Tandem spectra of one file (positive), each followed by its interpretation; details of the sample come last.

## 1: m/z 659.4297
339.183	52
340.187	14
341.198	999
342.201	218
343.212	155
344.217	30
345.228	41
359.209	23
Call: Ion formula probably C40H60NaO6+. Another ion of the same compound would help confirm this. Eluted at 274 s.

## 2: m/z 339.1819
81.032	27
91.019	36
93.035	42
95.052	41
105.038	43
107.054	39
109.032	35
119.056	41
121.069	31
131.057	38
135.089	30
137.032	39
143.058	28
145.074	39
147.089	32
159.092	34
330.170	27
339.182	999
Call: Ion formula probably C18H27O6+. May be an in-source fragment. Eluted at 276 s.

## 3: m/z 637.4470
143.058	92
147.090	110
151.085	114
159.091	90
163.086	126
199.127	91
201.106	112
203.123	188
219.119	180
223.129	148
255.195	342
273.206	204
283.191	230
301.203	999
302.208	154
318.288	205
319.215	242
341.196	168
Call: Ion formula probably C40H61O6+. Eluted at 284 s.

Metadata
Species: Sarcophyton glaucum
Acquired on: maXis
Study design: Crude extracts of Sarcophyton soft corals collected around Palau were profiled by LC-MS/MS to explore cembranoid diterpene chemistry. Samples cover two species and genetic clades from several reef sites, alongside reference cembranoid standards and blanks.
This injection: strain: S. glaucum clade F; method: C18 reverse phase, ESI positive, maXis; extract: dichloromethane-methanol (1:1); latitude and longitude as deposited: 7.08 N, 134.26 E; material: soft coral crude extract; setting: Turtle Cove
Title: Sarcophyton coral samples from Palau
Keywords: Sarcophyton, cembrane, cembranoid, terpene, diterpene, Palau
